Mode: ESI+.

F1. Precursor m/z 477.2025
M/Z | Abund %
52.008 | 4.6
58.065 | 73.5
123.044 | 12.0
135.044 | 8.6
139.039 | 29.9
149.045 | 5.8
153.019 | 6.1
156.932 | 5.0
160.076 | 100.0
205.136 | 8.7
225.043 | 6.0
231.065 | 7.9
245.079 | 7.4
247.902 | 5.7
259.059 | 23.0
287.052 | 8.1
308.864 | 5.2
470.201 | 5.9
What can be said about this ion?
Best ion formula, uncertain: C27H29N2O6+. RT = 7.1 min.
Possible structures for C27H28N2O6 [M+H]+ (probability): Yuremamine, CN(C)CCc1c2n(c3ccccc13)C(c1cc(O)c(O)c(O)c1)C(O)C2c1ccc(O)cc1O (18%) | CN(C)CCc1c(C2c3ccc(O)cc3OC(c3cc(O)c(O)c(O)c3)C2O)[nH]c2ccccc12 (8%) | other (74%)
Peak formulas, by exact mass: 58.065 = C3H8N+ | 123.044 = C7H7O2+ | 135.044 = C8H7O2+ | 139.039 = C7H7O3+ | 149.045 = C5H9O5+ | 153.019 = C7H5O4+ | 160.076 = C10H10NO+ | 231.065 = C13H11O4+ | 259.059 = C14H11O5+

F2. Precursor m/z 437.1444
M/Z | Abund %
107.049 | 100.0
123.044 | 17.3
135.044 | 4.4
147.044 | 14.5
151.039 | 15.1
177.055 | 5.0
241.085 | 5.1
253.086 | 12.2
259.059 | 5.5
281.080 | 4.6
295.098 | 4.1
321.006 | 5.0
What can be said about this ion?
[M+H]+ of C21H24O10; a weak lead is Coatlin A, O=C(c1ccc(O)c(C2OC(CO)C(O)C(O)C2O)c1O)C(O)Cc1ccc(O)cc1 or something close to it. RT = 7.1 min.
Peak formulas, by exact mass: 107.049 = C7H7O+ | 123.044 = C7H7O2+ | 135.044 = C8H7O2+ | 147.044 = C9H7O2+ | 151.039 = C8H7O3+ | 177.055 = C10H9O3+ | 241.085 = C15H13O3+ | 253.086 = C16H13O3+ | 259.059 = C14H11O5+

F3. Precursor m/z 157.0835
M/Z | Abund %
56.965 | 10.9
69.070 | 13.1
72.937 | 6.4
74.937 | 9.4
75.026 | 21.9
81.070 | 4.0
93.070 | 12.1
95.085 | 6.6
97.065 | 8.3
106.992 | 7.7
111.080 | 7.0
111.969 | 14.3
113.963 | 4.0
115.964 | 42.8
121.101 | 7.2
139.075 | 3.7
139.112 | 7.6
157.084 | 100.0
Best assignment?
Ion formula C6H14NaO3+; adduct and structure open. This ion alone may not settle the call. RT = 7.1 min

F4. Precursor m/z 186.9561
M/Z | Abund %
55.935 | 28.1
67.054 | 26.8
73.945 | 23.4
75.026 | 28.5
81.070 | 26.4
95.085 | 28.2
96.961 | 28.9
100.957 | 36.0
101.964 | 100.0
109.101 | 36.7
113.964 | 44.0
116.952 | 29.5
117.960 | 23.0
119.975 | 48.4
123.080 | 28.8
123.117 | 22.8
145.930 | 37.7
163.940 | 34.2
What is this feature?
Reads as inorganic or metal-containing ion. RT = 7.1 min

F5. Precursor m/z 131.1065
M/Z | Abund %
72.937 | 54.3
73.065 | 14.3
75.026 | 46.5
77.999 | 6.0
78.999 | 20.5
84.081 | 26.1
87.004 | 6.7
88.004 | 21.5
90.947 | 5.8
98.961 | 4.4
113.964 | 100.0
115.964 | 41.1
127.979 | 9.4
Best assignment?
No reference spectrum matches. No confident formula. By mass alone: 84.081 C5H10N+, 73.065 C4H9O+. Commonly read as 84.081 (lysine or pipecolate immonium), though other structures fit. RT = 7.1 min

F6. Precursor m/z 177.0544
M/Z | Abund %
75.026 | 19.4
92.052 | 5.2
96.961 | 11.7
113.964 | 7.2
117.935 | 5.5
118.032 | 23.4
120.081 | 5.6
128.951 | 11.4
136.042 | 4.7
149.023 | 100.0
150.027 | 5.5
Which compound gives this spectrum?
Tentatively Monoethyl phthalate, CCOC(=O)c1ccccc1C(=O)O (C10H10O4, [M+H-H2O]+). RT = 7.2 min.
Possible structures for C10H10O4 [M+H-H2O]+ (probability): Monoethyl phthalate, CCOC(=O)c1ccccc1C(=O)O (51%) | other (49%)
Peak formulas, by exact mass: 149.023 = C8H5O3+ loss of C2H4

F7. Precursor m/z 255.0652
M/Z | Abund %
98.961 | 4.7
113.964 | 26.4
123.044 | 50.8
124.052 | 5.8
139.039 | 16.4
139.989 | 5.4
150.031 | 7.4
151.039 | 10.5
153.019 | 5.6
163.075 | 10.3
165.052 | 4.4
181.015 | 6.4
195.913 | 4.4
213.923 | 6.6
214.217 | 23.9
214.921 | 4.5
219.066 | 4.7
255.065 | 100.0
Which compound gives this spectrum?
Ion formula C15H11O4+; adduct and structure open. RT = 7.1 min

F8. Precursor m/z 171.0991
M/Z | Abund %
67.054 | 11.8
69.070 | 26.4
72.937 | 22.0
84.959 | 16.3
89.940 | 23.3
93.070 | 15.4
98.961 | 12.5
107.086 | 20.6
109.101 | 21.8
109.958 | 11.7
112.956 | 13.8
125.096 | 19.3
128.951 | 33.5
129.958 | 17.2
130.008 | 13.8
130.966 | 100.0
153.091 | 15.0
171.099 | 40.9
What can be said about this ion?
Ion formula C7H16NaO3+; adduct and structure open. This ion alone may not settle the call. Some main peaks are unassigned, so the spectrum may be mixed. RT = 7.2 min

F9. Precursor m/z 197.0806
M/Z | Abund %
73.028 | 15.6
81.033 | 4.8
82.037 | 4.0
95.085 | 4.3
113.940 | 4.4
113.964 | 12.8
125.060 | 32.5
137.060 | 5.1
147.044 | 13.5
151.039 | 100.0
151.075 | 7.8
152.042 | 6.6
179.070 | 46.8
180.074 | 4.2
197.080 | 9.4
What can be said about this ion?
Tentatively beta-Hydroxypropiovanillone, COc1cc(C(=O)CCO)ccc1O (C10H12O4, [M+H]+). RT = 7.1 min.
Possible structures for C10H12O4 [M+H]+ (probability): beta-Hydroxypropiovanillone, COc1cc(C(=O)CCO)ccc1O (63%) | 2,4'-dihydroxy-3'-methoxypropiophenone, COc1cc(C(=O)C(C)O)ccc1O (3%) | other (34%)
Peak formulas, by exact mass: 73.028 = C3H5O2+ | 81.033 = C5H5O+ | 95.085 = C7H11+ | 125.060 = C7H9O2+ loss of C3H4O2 | 137.060 = C8H9O2+ loss of C2H4O2 | 147.044 = C9H7O2+ loss of CH6O2 | 151.039 = C8H7O3+ loss of C2H6O | 151.075 = C9H11O2+ loss of CH2O2 | 179.070 = C10H11O3+ loss of H2O | 197.080 = precursor

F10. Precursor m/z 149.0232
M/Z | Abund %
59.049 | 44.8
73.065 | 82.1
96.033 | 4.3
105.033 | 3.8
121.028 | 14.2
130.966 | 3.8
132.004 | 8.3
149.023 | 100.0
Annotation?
Best ion formula, uncertain: C8H5O3+. May be an in-source fragment. RT = 7.1 min

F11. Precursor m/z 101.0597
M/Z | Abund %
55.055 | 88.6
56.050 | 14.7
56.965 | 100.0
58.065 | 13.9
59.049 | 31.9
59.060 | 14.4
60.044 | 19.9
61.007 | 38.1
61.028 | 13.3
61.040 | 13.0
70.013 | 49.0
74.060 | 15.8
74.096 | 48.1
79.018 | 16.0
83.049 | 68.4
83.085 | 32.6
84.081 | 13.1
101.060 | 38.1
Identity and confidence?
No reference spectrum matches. No confident formula. Precursor loses H2O to 83.049, C2H2O to 59.049, CH2O2 to 55.055. By mass alone: 83.049 C5H7O+, 61.028 C2H5O2+, 60.044 C2H6NO+, 59.060 C2H7N2+, 59.049 C3H7O+, 56.050 C3H6N+, 55.055 C4H7+. RT = 7.1 min

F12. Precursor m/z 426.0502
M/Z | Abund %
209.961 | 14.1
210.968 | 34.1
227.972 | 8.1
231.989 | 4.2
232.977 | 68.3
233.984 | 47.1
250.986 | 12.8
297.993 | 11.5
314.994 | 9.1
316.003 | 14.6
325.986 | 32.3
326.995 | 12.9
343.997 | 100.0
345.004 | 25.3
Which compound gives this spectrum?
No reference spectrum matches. No confident formula. RT = 7.1 min

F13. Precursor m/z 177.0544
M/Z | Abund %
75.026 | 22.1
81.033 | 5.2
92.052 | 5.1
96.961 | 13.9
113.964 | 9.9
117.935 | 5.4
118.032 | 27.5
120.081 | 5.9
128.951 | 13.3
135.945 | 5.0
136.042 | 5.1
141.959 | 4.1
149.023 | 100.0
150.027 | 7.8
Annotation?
[M+H-H2O]+ of C10H10O4; probably Monoethyl phthalate, CCOC(=O)c1ccccc1C(=O)O or a near isomer. RT = 7.1 min.
Possible structures for C10H10O4 [M+H-H2O]+ (probability): Monoethyl phthalate, CCOC(=O)c1ccccc1C(=O)O (25%) | other (75%)
Peak formulas, by exact mass: 81.033 = C5H5O+ loss of C5H4O2 | 149.023 = C8H5O3+ loss of C2H4

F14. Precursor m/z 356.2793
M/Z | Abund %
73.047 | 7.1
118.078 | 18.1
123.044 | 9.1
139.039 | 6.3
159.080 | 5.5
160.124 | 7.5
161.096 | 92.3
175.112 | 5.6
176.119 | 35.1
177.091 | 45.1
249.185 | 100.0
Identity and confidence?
Best ion formula, uncertain: C20H38NO4+. RT = 7.1 min.
Peak formulas, by exact mass: 118.078 = C9H10+• | 123.044 = C7H7O2+ | 139.039 = C7H7O3+ | 159.080 = C11H11O+ | 161.096 = C11H13O+ | 175.112 = C12H15O+ | 176.119 = C12H16O+• | 177.091 = C11H13O2+

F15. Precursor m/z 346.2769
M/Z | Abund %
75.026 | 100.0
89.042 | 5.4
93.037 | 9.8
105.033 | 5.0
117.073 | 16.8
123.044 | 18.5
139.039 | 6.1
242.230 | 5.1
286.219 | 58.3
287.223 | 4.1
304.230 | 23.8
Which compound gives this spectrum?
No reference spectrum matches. Tentative formulas, best first: C19H40NO2S+, score 0.64. If right, neutral C19H39NO2S, [M+H]+. Under C19H40NO2S+: fragments: 304.230 C16H34NO2S+, 286.219 C16H32NOS+, 117.073 C6H13S+, 93.037 C3H9OS+, 89.042 C4H9S+, 75.026 C3H7S+. Precursor loses C3H6 to 304.230. RT = 7.1 min

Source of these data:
Organisms in the study include: Aspergillaceae sp., Meruliaceae sp.
Instrument: Q Exactive Plus
Preparation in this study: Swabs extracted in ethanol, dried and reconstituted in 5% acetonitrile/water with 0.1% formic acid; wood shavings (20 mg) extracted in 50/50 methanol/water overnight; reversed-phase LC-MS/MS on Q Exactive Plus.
Material: unwetted wood shavings
Extract: 50/50 methanol/water
Project: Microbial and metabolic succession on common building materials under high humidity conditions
